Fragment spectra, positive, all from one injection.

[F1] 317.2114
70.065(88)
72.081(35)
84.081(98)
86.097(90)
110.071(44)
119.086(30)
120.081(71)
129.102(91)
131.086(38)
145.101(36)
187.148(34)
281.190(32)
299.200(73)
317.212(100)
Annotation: Mass differences fit H2O to 299.200, 2 H2O to 281.190. By mass alone: 145.101 C11H13+, 131.086 C10H11+, 129.102 C6H13N2O+, 119.086 C9H11+, 110.071 C5H8N3+, 86.097 C5H12N+, 84.081 C5H10N+, 72.081 C4H10N+, 70.065 C4H8N+. Possible markers: 110.071 (histidine immonium), 86.097 (leucine or isoleucine immonium), 84.081 (lysine or pipecolate immonium). Retention time: 245 s.

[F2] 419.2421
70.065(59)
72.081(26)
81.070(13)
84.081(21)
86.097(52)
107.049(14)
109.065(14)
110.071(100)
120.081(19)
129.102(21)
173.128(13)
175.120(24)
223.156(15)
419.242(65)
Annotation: By mass alone: 173.128 C8H17N2O2+, 129.102 C6H13N2O+, 120.081 C8H10N+, 110.071 C5H8N3+, 109.065 C7H9O+, 107.049 C7H7O+, 86.097 C5H12N+, 84.081 C5H10N+, 81.070 C6H9+, 72.081 C4H10N+, 70.065 C4H8N+. Possible markers: 120.081 (phenylalanine immonium), 110.071 (histidine immonium), 86.097 (leucine or isoleucine immonium). Retention time: 242 s.

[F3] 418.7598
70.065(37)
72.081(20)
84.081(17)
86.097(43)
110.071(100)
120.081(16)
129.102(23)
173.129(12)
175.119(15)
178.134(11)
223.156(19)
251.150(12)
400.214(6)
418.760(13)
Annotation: By mass alone: 173.129 C8H17N2O2+, 129.102 C6H13N2O+, 120.081 C8H10N+, 110.071 C5H8N3+, 86.097 C5H12N+, 84.081 C5H10N+, 72.081 C4H10N+, 70.065 C4H8N+. Possible markers: 120.081 (phenylalanine immonium), 110.071 (histidine immonium), 86.097 (leucine or isoleucine immonium). Retention time: 246 s.

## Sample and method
Source given for the study: environmental samples
Mass spectrometer: Q Exactive
Study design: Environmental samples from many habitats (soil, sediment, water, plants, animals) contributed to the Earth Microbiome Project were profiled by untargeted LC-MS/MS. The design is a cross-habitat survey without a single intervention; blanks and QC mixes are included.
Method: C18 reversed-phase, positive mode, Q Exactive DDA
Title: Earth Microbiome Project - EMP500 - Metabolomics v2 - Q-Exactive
